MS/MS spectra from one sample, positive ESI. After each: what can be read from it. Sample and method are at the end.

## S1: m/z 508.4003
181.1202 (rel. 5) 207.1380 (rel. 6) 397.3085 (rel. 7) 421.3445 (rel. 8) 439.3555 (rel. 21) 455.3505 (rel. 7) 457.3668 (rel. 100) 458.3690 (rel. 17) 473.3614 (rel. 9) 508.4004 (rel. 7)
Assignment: Ion C30H54NO5+, likely [M+NH4]+ of C30H50O5; structure open. RT = 251 s

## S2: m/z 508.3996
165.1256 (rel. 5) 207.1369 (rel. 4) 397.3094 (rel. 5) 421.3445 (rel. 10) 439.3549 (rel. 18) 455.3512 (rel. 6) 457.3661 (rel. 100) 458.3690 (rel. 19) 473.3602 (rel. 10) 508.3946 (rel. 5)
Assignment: Ion C30H54NO5+, likely [M+NH4]+ of C30H50O5; structure open. RT = 248 s

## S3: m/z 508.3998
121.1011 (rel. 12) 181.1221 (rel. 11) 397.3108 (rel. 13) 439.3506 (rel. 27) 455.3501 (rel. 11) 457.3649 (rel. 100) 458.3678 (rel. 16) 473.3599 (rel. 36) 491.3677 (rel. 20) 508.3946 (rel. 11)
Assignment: Ion C30H54NO5+, likely [M+NH4]+ of C30H50O5; structure open. RT = 278 s

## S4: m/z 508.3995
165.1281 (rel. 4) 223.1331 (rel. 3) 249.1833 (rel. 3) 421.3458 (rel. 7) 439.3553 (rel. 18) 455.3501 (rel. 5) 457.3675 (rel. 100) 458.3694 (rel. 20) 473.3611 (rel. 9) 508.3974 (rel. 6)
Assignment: Ion C30H54NO5+, likely [M+NH4]+ of C30H50O5; structure open. RT = 245 s

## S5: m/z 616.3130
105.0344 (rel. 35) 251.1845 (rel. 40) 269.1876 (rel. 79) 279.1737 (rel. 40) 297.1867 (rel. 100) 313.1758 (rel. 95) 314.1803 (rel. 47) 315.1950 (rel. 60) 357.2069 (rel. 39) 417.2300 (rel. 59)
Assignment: Best ion formula, uncertain: C33H46NO10+. A better scan would help confirm this. RT = 261 s.
Assigned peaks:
  417.2300 C27H31NO3+•
  315.1950 C20H27O3+
  279.1737 C20H23O+
  269.1876 C19H25O+
  251.1845 C12H27O5+

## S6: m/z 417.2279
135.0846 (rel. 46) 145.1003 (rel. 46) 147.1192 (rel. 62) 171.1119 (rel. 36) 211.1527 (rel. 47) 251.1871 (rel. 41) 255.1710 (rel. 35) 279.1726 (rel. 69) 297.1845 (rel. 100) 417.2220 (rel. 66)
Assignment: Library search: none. Formula: undetermined. Low-mass fragments fit 145.1003 C11H13+. RT = 278 s

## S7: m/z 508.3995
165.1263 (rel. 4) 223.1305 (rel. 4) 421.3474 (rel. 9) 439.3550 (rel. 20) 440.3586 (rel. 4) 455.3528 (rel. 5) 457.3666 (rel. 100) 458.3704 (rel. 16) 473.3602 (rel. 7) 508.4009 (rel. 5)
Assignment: Ion C30H54NO5+, likely [M+NH4]+ of C30H50O5; structure open. RT = 246 s

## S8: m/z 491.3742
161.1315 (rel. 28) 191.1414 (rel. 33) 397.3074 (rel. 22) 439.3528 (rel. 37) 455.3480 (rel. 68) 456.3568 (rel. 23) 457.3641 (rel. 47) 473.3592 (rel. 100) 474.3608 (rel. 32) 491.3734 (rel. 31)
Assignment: Best ion formula, uncertain: C30H51O5+. RT = 255 s.
Assigned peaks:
  491.3734 C30H51O5+ precursor
  473.3592 C30H49O4+
  456.3568 C30H48O3+•
  455.3480 C30H47O3+
  397.3074 C27H41O2+
  191.1414 C13H19O+
  161.1315 C12H17+

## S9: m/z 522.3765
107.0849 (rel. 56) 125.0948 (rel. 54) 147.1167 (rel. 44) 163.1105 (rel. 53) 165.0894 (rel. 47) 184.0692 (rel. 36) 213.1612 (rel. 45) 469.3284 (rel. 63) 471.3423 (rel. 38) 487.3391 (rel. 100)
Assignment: Best ion formula, uncertain: C30H52NO6+. RT = 291 s.
Assigned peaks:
  487.3391 C30H47O5+
  469.3284 C30H45O4+
  165.0894 C10H13O2+
  163.1105 C11H15O+
  147.1167 C11H15+
  125.0948 C8H13O+
  107.0849 C8H11+

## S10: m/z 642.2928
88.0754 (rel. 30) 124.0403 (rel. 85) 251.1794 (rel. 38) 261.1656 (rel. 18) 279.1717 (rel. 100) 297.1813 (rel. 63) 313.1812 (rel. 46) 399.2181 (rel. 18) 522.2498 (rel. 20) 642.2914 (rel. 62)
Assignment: [M+H]+ of C34H43NO11; a weak lead is C=C1C(OC(C)=O)CC(OC(=O)c2cccnc2)C(C)(C)C=CC(C)C(=O)C2(OC(C)=O)CC(C)C(OC(C)=O)C2C1OC(C)=O or something close to it. Class: Prenol lipids. RT = 301 s.
Structure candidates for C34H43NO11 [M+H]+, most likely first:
  C=C1C(OC(C)=O)CC(OC(=O)c2cccnc2)C(C)(C)C=CC(C)C(=O)C2(OC(C)=O)CC(C)C(OC(C)=O)C2C1OC(C)=O (0.26)
  C=C1CC(OC(C)=O)C(OC(=O)c2cccnc2)C(C)(C)C=CC(C)C(=O)C2(OC(C)=O)CC(C)C(OC(C)=O)C2C1OC(C)=O (0.07)
  something else (0.67)
Assigned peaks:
  642.2914 C34H44NO11+ precursor
  522.2498 C30H36NO7+
  399.2181 C27H29NO2+•
  313.1812 C23H23N+•
  279.1717 C20H23O+
  251.1794 C19H23+
  88.0754 C4H10NO+

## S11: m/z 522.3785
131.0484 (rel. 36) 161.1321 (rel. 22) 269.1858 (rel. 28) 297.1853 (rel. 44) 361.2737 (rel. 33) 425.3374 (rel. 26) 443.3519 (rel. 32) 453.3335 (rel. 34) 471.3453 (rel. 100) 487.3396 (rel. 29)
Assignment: Best ion formula, uncertain: C30H52NO6+. RT = 246 s

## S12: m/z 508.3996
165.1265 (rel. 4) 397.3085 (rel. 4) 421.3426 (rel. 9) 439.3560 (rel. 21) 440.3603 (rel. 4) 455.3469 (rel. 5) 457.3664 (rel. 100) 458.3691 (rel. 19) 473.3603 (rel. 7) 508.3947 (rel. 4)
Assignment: Ion C30H54NO5+, likely [M+NH4]+ of C30H50O5; structure open. RT = 248 s

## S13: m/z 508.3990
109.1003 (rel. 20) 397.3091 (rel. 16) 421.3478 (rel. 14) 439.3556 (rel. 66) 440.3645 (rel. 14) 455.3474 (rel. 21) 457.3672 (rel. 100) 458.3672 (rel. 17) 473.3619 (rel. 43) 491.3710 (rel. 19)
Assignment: Best ion formula, uncertain: C30H54NO5+. RT = 288 s

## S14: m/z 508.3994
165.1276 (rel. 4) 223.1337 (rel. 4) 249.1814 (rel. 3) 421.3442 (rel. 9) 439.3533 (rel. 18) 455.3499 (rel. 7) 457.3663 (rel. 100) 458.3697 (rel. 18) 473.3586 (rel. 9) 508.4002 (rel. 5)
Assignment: Ion C30H54NO5+, likely [M+NH4]+ of C30H50O5; structure open. RT = 245 s

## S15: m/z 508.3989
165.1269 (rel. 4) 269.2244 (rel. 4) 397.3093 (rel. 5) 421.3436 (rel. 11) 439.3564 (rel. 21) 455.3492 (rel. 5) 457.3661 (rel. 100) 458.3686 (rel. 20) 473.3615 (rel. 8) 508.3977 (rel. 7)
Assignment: Ion C30H54NO5+, likely [M+NH4]+ of C30H50O5; structure open. RT = 249 s

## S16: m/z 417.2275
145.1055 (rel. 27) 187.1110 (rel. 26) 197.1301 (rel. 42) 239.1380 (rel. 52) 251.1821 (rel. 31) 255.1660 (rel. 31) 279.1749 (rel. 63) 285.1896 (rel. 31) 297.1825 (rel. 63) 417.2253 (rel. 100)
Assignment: Best ion formula, uncertain: C24H33O6+. Much of the strong signal is not assigned to this ion. RT = 262 s

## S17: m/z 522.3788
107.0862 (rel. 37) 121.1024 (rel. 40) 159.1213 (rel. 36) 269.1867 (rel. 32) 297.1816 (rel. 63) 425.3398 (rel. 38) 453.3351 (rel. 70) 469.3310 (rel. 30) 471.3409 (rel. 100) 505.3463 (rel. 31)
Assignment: The ion is C30H52NO6+. A better scan would help confirm this. RT = 261 s

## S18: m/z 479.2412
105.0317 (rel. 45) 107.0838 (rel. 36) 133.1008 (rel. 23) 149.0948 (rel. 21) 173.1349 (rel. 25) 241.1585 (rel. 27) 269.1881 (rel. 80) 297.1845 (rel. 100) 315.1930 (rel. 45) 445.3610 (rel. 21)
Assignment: Best ion formula, uncertain: C29H35O6+. Much of the strong signal is not assigned to this ion. RT = 284 s

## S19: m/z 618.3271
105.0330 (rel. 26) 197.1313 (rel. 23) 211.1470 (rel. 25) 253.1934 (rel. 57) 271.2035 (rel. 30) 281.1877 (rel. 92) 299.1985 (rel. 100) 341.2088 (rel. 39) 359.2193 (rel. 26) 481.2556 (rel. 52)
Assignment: Ion C33H48NO10+, likely [M+NH4]+ of C33H44O10; structure open. RT = 302 s.
Assigned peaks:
  481.2556 C29H37O6+
  359.2193 C22H31O4+
  341.2088 C22H29O3+
  299.1985 C20H27O2+
  281.1877 C20H25O+
  271.2035 C19H27O+
  253.1934 C19H25+
  211.1470 C16H19+
  197.1313 C15H17+
  105.0330 C7H5O+

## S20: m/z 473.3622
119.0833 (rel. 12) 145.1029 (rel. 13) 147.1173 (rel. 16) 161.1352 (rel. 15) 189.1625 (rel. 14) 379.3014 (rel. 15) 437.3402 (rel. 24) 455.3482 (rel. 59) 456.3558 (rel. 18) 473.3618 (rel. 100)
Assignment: The ion is C30H49O4+. RT = 273 s

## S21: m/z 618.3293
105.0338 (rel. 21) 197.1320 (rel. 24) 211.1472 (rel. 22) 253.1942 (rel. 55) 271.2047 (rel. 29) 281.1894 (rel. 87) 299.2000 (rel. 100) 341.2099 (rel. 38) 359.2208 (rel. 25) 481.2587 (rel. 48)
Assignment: Ion C33H48NO10+, likely [M+NH4]+ of C33H44O10; structure open. RT = 306 s.
Assigned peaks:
  481.2587 C29H37O6+
  359.2208 C22H31O4+
  341.2099 C22H29O3+
  299.2000 C20H27O2+
  281.1894 C20H25O+
  271.2047 C19H27O+
  253.1942 C19H25+
  211.1472 C16H19+
  197.1320 C15H17+
  105.0338 C7H5O+

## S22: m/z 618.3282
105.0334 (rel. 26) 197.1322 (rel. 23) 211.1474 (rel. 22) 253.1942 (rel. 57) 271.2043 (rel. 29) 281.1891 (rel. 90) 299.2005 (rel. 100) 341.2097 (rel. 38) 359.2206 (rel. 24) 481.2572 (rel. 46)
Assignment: Ion C33H48NO10+, likely [M+NH4]+ of C33H44O10; structure open. RT = 304 s.
Assigned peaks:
  481.2572 C29H37O6+
  359.2206 C22H31O4+
  341.2097 C22H29O3+
  299.2005 C20H27O2+
  281.1891 C20H25O+
  271.2043 C19H27O+
  253.1942 C19H25+
  211.1474 C16H19+
  197.1322 C15H17+
  105.0334 C7H5O+

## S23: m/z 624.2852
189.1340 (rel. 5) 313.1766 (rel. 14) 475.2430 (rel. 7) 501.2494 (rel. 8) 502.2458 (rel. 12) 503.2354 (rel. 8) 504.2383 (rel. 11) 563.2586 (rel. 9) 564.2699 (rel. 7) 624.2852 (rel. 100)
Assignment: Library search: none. Formula: undetermined. RT = 305 s

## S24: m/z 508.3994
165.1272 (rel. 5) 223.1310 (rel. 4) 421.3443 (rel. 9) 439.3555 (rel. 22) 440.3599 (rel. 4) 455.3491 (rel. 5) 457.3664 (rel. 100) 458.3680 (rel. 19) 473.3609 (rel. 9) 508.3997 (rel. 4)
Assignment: Ion C30H54NO5+, likely [M+NH4]+ of C30H50O5; structure open. RT = 247 s

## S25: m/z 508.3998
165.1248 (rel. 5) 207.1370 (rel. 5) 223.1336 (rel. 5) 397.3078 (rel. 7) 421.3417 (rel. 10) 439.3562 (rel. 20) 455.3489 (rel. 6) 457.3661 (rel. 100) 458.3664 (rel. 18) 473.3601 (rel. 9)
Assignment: Ion C30H54NO5+, likely [M+NH4]+ of C30H50O5; structure open. RT = 250 s

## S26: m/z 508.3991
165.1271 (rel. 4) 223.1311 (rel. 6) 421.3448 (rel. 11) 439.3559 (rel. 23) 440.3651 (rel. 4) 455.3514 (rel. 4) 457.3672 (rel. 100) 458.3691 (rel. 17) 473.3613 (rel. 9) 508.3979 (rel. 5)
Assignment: Ion C30H54NO5+, likely [M+NH4]+ of C30H50O5; structure open. RT = 246 s

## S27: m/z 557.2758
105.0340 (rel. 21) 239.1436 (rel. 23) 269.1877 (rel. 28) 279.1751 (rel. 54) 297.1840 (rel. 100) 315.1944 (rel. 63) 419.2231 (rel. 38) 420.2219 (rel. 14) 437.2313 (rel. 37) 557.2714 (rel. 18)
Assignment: Best ion formula, uncertain: C31H41O9+. RT = 255 s.
Structure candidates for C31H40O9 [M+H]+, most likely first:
  CC(=O)OC1CC(O)C(C)=CC2C(OC(=O)c3ccccc3)C(C)CC2(OC(C)=O)C(=O)C(C)=CC(O)C1(C)C (0.17)
  something else (0.83)
Assigned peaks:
  557.2714 C31H41O9+ precursor
  437.2313 C27H33O5+
  315.1944 C20H27O3+
  297.1840 C20H25O2+
  279.1751 C20H23O+
  269.1877 C19H25O+
  239.1436 C17H19O+
  105.0340 C7H5O+

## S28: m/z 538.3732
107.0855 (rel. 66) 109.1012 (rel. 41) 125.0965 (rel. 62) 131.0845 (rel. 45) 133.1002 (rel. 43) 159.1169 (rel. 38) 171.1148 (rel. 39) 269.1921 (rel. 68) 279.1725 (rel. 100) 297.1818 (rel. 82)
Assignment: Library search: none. Formula: undetermined. Low-mass fragments fit 159.1169 C12H15+, 131.0845 C10H11+, 125.0965 C8H13O+, 109.1012 C8H13+, 107.0855 C8H11+. RT = 308 s

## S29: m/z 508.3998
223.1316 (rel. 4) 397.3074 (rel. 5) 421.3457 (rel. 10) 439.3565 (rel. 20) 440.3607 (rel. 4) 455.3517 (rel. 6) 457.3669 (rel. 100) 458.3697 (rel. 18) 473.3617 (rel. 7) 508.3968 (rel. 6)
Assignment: Ion C30H54NO5+, likely [M+NH4]+ of C30H50O5; structure open. RT = 249 s

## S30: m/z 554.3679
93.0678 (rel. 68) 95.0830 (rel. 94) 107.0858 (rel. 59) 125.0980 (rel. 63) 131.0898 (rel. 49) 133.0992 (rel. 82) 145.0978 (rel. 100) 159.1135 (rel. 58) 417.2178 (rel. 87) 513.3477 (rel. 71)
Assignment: Best ion formula, uncertain: C30H52NO8+. Much of the strong signal is not assigned to this ion. RT = 259 s

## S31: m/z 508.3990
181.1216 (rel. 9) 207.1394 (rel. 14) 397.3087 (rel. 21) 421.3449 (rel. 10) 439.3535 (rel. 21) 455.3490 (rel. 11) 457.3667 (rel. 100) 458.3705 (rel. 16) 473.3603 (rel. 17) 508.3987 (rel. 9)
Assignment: Ion C30H54NO5+, likely [M+NH4]+ of C30H50O5; structure open. RT = 266 s

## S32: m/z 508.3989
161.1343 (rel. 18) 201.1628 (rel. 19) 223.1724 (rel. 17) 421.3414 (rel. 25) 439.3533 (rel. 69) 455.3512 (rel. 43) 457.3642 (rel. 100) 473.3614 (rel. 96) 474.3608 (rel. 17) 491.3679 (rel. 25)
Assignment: Ion C30H54NO5+, likely [M+NH4]+ of C30H50O5; structure open. RT = 295 s

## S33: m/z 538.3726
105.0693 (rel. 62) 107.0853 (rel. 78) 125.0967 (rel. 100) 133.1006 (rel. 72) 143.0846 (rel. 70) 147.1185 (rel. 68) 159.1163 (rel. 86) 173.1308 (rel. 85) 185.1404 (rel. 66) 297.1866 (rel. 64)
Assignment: Best ion formula, uncertain: C30H52NO7+. RT = 277 s.
Assigned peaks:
  173.1308 C13H17+
  159.1163 C12H15+
  143.0846 C11H11+
  125.0967 C8H13O+
  107.0853 C8H11+
  105.0693 C8H9+

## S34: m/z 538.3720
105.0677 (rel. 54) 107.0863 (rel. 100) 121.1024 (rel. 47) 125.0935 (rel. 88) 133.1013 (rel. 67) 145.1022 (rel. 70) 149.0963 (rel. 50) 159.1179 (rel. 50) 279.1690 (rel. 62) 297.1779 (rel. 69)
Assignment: Best ion formula, uncertain: C30H52NO7+. A better scan would help confirm this. RT = 257 s

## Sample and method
Source given for the study: eudicotyledons
Acquired on: Maxis II q-TOF
Preparation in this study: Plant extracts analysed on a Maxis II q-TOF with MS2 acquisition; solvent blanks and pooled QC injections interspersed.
Data set: Various plant parts
